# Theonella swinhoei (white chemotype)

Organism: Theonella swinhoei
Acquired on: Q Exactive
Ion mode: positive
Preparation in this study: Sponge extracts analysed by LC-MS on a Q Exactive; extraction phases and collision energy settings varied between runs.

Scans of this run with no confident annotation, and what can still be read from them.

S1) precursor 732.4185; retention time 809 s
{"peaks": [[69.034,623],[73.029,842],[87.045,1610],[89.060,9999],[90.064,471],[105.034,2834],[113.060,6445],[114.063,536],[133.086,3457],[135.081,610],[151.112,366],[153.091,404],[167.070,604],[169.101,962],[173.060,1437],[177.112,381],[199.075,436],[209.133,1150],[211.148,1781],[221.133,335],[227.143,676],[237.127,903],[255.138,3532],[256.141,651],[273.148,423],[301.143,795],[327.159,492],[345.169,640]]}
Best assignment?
By mass alone: 113.060 C6H9O2+, 89.060 C4H9O2+, 87.045 C4H7O2+, 73.029 C3H5O2+, 69.034 C4H5O+.

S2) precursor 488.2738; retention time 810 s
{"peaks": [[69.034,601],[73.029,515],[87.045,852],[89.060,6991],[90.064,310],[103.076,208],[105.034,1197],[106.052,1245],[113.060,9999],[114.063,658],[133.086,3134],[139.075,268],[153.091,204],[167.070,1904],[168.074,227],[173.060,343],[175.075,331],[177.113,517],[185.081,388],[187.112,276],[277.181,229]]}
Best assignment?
By mass alone: 113.060 C6H9O2+, 89.060 C4H9O2+, 87.045 C4H7O2+, 73.029 C3H5O2+, 69.034 C4H5O+.

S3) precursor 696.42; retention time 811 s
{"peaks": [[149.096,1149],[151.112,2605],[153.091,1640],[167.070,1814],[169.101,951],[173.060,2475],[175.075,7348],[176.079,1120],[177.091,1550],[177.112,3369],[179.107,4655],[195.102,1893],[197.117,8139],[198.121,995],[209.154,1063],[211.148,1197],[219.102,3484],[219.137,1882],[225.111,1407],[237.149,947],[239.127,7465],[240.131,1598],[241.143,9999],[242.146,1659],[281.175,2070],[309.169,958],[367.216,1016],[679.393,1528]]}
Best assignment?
By mass alone: 169.101 C13H13+.
